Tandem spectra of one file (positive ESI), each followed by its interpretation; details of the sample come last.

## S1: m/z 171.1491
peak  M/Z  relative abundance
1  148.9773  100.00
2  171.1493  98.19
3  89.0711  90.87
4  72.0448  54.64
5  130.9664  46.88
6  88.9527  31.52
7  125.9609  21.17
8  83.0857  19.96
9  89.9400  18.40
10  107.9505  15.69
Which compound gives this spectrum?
Ion formula probably C9H19N2O+. RT = 321 s

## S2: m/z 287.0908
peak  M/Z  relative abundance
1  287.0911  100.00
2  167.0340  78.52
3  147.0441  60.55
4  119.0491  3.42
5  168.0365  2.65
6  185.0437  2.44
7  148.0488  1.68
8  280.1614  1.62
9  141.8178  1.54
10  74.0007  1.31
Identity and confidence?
Likely Sakuranetin, COc1cc(O)c2c(c1)OC(c1ccc(O)cc1)CC2=O (C16H14O5, [M+H]+). Confidence 0.74. RT = 301 s.
Peak formulas, by exact mass: 119.0491 C8H7O+; 147.0441 C9H7O2+; 167.0340 C8H7O4+; 287.0911 C16H15O5+ (precursor)
Structure candidates for C16H14O5 [M+H]+, most likely first: Sakuranetin, COc1cc(O)c2c(c1)OC(c1ccc(O)cc1)CC2=O, p=0.74; something else, p=0.26

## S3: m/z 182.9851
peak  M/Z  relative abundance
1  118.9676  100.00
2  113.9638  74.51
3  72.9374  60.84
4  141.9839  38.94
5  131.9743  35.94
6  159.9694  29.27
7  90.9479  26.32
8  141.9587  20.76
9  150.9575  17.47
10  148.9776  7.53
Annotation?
Reads as inorganic or metal-containing ion. Confidence 0.80. RT = 319 s

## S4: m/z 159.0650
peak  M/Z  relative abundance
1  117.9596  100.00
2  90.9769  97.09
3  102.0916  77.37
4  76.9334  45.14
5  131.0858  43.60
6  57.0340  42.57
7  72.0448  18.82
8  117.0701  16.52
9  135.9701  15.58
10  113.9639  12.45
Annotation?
Reads as inorganic or metal-containing ion. This scan alone may not settle the call. Confidence 0.78. RT = 324 s

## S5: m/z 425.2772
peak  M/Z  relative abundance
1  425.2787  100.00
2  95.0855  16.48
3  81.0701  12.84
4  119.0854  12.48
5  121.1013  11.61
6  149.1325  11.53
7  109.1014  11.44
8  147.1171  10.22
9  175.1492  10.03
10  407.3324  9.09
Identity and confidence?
Low-mass fragments fit 149.1325 C11H17+, 147.1171 C11H15+, 121.1013 C9H13+, 119.0854 C9H11+, 109.1014 C8H13+, 95.0855 C7H11+, 81.0701 C6H9+. RT = 328 s

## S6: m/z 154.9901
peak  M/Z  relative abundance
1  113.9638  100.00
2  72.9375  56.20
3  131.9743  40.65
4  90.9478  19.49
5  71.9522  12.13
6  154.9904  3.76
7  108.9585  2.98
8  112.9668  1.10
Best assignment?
Reads as inorganic or metal-containing ion. Confidence 0.80. RT = 338 s

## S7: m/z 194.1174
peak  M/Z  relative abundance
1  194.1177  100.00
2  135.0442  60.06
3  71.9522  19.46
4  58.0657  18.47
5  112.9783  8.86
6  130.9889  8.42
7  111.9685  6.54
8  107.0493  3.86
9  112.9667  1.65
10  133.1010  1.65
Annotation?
Likely formula C11H16NO2 ([M]+, ion C11H16NO2+). Confidence 0.81. RT = 313 s.
Peak formulas, by exact mass: 58.0657 C3H8N+; 107.0493 C7H7O+ loss of C4H9NO; 135.0442 C8H7O2+ loss of C3H9N; 194.1177 C11H16NO2+ (precursor)
Structure candidates for C11H16NO2 [M]+, most likely first: (4-carboxyphenyl)methyl-trimethylazanium, C[N+](C)(C)Cc1ccc(C(=O)O)cc1, p=0.48; (3-carboxyphenyl)methyl-trimethylazanium, C[N+](C)(C)Cc1cccc(C(=O)O)c1, p=0.03; something else, p=0.49

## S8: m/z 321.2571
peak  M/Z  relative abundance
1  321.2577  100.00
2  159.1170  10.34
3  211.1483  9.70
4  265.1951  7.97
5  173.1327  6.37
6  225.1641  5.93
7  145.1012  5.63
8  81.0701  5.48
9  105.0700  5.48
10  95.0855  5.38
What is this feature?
Ion formula probably C24H33+. This scan alone may not settle the call. Confidence 0.85. RT = 306 s.
Peak formulas, by exact mass: 81.0701 C6H9+; 95.0855 C7H11+; 105.0700 C8H9+; 145.1012 C11H13+; 159.1170 C12H15+; 173.1327 C13H17+; 211.1483 C16H19+; 225.1641 C17H21+ loss of C7H12; 265.1951 C20H25+ loss of C4H8; 321.2577 C24H33+ (precursor)
Structure candidates for C24H36O2 [M+H-2H2O]+, most likely first: CC12CCC(O)CC1=CC(O)C1C2CCC2(C)C(C3=CCCC3)CCC12, p=0.26; CC#CC(C)(O)C1CCC2C3CC=C4CC(O)CCC4(C)C3CCC21C, p=0.05; CC12CCC(C3=CCCC3)CC1=CC(O)C1C2CCC2(C)C(O)CCC12, p=0.05; C=CCC1(O)CC2C3CC=C4CC(O)CCC4(C)C3CCC2(C)C1=CC, p=0.03; something else, p=0.61

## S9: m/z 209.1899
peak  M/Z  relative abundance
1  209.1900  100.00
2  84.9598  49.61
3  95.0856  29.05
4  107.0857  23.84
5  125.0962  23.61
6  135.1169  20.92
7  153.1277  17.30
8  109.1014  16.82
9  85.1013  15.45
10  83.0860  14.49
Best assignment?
Composition C14H25O+; not identified further. Confidence 0.97. RT = 320 s.
Peak formulas, by exact mass: 83.0860 C6H11+; 85.1013 C6H13+; 95.0856 C7H11+; 107.0857 C8H11+; 109.1014 C8H13+; 125.0962 C8H13O+ loss of C6H12; 135.1169 C10H15+ loss of C4H10O; 153.1277 C10H17O+ loss of C4H8; 209.1900 C14H25O+ (precursor)
Structure candidates for C14H26O2 [M+H-H2O]+, most likely first: 2,4,7,9-Tetramethyl-5-decyne-4,7-diol, CC(C)CC(C)(O)C#CC(C)(O)CC(C)C, p=0.30; something else, p=0.70

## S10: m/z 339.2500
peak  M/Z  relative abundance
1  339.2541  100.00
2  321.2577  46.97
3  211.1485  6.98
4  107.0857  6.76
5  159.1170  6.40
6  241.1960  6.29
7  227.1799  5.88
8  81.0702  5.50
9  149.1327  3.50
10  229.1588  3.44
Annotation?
Low-mass fragments fit 107.0857 C8H11+, 81.0702 C6H9+. RT = 310 s

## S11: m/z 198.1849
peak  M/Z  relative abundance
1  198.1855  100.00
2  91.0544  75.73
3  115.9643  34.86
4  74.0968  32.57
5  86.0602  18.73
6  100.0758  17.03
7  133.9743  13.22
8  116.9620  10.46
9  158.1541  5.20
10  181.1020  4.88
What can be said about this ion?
Ion formula probably C12H24NO+. Confidence 0.90. RT = 332 s.
Peak formulas, by exact mass: 74.0968 C4H12N+; 86.0602 C4H8NO+; 91.0544 C7H7+; 100.0758 C5H10NO+ loss of C7H14; 158.1541 C9H20NO+ loss of C3H4; 198.1855 C12H24NO+ (precursor)

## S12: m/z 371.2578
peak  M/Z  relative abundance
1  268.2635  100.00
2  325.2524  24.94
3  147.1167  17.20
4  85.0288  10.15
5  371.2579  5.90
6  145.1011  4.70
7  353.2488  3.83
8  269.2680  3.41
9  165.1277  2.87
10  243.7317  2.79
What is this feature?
Composition C24H35O3+; not identified further. This scan alone may not settle the call. Much of the strong signal is not assigned to this ion. RT = 332 s

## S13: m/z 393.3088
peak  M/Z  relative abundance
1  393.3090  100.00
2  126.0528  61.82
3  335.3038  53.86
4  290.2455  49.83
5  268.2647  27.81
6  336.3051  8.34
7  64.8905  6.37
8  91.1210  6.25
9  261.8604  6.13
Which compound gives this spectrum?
Likely Myristamidopropyl betaine, CCCCCCCCCCCCCC(=O)NCCC[N+](C)(C)CC(=O)[O-] or a close isomer (C21H42N2O3, [M+Na]+). Confidence 0.74. RT = 332 s.
Peak formulas, by exact mass: 126.0528 C4H9NNaO2+; 268.2647 C17H34NO+; 290.2455 C17H33NNaO+; 335.3038 C19H40N2NaO+ loss of C2H2O2; 393.3090 C21H42N2NaO3+ (precursor)
Structure candidates for C21H42N2O3 [M+Na]+, most likely first: Myristamidopropyl betaine, CCCCCCCCCCCCCC(=O)NCCC[N+](C)(C)CC(=O)[O-], p=0.74; something else, p=0.26

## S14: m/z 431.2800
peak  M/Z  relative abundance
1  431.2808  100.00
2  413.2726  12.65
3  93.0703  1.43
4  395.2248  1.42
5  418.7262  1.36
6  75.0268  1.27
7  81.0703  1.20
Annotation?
Ion formula probably C26H39O5+. This scan alone may not settle the call. RT = 308 s

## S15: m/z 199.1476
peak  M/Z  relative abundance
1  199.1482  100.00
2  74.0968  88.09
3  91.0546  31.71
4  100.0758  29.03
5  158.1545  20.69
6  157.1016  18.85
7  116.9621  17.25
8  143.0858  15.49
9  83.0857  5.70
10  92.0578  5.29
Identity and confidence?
Ion formula probably C15H19+. RT = 316 s

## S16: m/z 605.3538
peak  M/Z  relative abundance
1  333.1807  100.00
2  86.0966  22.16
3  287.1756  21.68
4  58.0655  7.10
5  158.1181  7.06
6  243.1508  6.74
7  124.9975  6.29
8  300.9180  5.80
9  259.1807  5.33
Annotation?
Low-mass fragments fit 158.1181 C8H16NO2+, 86.0966 C5H12N+, 58.0655 C3H8N+. RT = 325 s

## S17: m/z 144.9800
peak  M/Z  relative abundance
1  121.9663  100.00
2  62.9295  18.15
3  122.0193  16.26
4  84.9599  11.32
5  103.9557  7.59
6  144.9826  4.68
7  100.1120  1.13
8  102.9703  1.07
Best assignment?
Reads as inorganic or metal-containing ion. Confidence 0.80. RT = 330 s

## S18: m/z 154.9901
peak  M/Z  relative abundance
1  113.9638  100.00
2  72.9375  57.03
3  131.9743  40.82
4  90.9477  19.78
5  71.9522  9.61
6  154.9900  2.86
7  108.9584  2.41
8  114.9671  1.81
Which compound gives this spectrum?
Reads as inorganic or metal-containing ion. Confidence 0.80. RT = 303 s

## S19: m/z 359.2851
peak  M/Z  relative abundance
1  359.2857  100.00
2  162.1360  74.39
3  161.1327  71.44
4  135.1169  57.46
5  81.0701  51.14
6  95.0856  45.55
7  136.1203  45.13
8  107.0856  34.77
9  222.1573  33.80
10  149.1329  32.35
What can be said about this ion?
Low-mass fragments fit 149.1329 C11H17+, 135.1169 C10H15+, 107.0856 C8H11+, 95.0856 C7H11+, 81.0701 C6H9+. RT = 309 s

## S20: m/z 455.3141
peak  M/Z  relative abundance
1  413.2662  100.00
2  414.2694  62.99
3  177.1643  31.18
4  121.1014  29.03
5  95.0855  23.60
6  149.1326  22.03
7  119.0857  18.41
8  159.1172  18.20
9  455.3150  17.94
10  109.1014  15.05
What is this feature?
Ion formula probably C27H44NaO4+. This scan alone may not settle the call. Confidence 0.63. RT = 316 s.
Peak formulas, by exact mass: 95.0855 C7H11+; 109.1014 C8H13+; 119.0857 C9H11+; 121.1014 C9H13+; 149.1326 C11H17+; 159.1172 C12H15+; 177.1643 C13H21+; 413.2662 C24H38NaO4+ loss of C3H6; 455.3150 C27H44NaO4+ (precursor)
Structure candidates for C27H44O4 [M+Na]+, most likely first: Calcitetrol, C=C1C(=CC=C2CCCC3(C)C2CCC3C(C)CCC(O)C(C)(C)O)CC(O)CC1O, p=0.17; something else, p=0.83

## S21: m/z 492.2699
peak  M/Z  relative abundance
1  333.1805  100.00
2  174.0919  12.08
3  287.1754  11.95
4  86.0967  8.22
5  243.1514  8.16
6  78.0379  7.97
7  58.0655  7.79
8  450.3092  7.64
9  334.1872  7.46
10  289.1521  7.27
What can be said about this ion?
Likely formula C25H37N3O7 ([M+H]+, ion C25H38N3O7+). Likely class: Carboxylic acids and derivatives. Confidence 0.80. RT = 325 s.
Peak formulas, by exact mass: 58.0655 C3H8N+; 86.0967 C5H12N+; 174.0919 C11H12NO+; 287.1754 C17H23N2O2+; 333.1805 C18H25N2O4+; 334.1872 C15H28NO7+

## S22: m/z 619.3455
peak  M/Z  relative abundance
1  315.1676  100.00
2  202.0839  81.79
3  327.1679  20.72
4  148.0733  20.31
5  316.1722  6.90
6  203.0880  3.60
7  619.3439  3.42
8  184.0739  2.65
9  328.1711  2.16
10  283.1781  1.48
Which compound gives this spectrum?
Likely Stercobilinogen, CCC1C(=O)NC(Cc2[nH]c(Cc3[nH]c(CC4NC(=O)C(C)C4CC)c(C)c3CCC(=O)O)c(CCC(=O)O)c2C)C1C (C33H48N4O6, [M+Na]+). Confidence 0.77. RT = 310 s.
Peak formulas, by exact mass: 148.0733 C7H11NNaO+; 202.0839 C10H13NNaO2+; 619.3439 C33H48N4NaO6+ (precursor)
Structure candidates for C33H48N4O6 [M+Na]+, most likely first: Stercobilinogen, CCC1C(=O)NC(Cc2[nH]c(Cc3[nH]c(CC4NC(=O)C(C)C4CC)c(C)c3CCC(=O)O)c(CCC(=O)O)c2C)C1C, p=0.77; something else, p=0.23

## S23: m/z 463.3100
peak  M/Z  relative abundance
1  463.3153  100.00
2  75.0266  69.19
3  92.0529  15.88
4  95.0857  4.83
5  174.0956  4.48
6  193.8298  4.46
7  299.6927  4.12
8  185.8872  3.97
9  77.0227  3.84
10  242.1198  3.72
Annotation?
Low-mass fragments fit 95.0857 C7H11+, 77.0227 C2H5O3+. Tentative formulas, best first: C25H43N4O2S+, score 0.09. RT = 300 s

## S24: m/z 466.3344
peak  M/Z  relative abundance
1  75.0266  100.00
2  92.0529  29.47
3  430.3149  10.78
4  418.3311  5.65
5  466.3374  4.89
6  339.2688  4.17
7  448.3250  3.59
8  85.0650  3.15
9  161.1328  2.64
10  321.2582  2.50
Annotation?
Tentatively CSCCNC(=O)CCC(C)C1CCC2C3CCC4CC(O)CCC4(C)C3CC(O)C12C or a related isomer (C27H47NO3S, [M+H]+). Likely class: Steroids and steroid derivatives. Confidence 0.52. RT = 311 s.
Peak formulas, by exact mass: 75.0266 C3H7S+; 92.0529 C3H10NS+; 339.2688 C24H35O+; 418.3311 C26H44NO3+ loss of CH4S; 430.3149 C27H44NOS+ loss of 2 H2O; 466.3374 C27H48NO3S+ (precursor)
Structure candidates for C27H47NO3S [M+H]+, most likely first: CSCCNC(=O)CCC(C)C1CCC2C3CCC4CC(O)CCC4(C)C3CC(O)C12C, p=0.25; CSCCNC(=O)CCC(C)C1CCC2C3C(O)CC4CC(O)CCC4(C)C3CCC12C, p=0.19; something else, p=0.56

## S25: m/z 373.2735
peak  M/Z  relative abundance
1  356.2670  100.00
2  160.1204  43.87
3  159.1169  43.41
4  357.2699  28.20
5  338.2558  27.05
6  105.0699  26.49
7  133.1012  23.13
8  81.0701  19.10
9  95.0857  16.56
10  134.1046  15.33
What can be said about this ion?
Ion formula probably C24H37O3+. Much of the strong signal is not assigned to this ion. RT = 316 s

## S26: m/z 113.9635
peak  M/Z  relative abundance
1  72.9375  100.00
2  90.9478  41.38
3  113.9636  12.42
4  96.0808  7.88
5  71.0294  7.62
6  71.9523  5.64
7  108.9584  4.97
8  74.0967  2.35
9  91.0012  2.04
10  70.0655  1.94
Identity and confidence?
Likely iron adduct ion: FeC2H4NO+. Confidence 0.97. RT = 305 s

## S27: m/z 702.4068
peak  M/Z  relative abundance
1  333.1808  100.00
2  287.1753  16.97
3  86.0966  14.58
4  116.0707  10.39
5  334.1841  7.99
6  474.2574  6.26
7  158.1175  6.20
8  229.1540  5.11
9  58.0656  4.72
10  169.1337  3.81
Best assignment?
Likely formula C36H55N5O9 ([M+H]+, ion C36H56N5O9+). Likely class: Carboxylic acids and derivatives. Confidence 0.74. RT = 321 s.
Peak formulas, by exact mass: 58.0656 C3H8N+; 86.0966 C5H12N+; 116.0707 C5H10NO2+; 158.1175 C8H16NO2+; 229.1540 C11H21N2O3+; 287.1753 C17H23N2O2+; 333.1808 C18H25N2O4+; 474.2574 C20H36N5O8+

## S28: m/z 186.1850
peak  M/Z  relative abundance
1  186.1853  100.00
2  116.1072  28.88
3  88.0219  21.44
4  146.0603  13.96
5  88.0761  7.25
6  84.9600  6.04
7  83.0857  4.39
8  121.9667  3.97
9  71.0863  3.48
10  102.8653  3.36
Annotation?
Likely formula C11H23NO ([M+H]+, ion C11H24NO+). RT = 333 s

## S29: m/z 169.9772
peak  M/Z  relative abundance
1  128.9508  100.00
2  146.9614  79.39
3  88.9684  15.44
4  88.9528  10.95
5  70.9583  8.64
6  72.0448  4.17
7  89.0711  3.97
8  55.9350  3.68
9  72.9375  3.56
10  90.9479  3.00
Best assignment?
Reads as inorganic or metal-containing ion. Confidence 0.80. RT = 329 s

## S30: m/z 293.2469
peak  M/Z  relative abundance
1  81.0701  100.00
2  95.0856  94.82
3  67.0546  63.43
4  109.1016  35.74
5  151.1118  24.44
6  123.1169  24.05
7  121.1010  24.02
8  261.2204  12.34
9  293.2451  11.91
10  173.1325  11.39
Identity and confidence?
A weak lead: FA 18:3 methyl ester, C19H32O2, [M+H]+. Confidence 0.58. RT = 333 s.
Peak formulas, by exact mass: 67.0546 C5H7+; 81.0701 C6H9+; 95.0856 C7H11+; 109.1016 C8H13+; 121.1010 C9H13+; 123.1169 C9H15+; 151.1118 C10H15O+; 261.2204 C18H29O+ loss of CH4O; 293.2451 C19H33O2+ (precursor)

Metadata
Source: Rattus norvegicus
Mass spectrometer: Q Exactive
Study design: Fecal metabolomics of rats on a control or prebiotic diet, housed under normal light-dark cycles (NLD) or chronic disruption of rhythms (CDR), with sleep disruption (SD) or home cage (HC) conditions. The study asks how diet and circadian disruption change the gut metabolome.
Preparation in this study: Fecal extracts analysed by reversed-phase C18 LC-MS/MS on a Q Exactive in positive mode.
Run details: material: feces; treatment: control diet
Data set: ONR Primary - Rat - fecal
MassIVE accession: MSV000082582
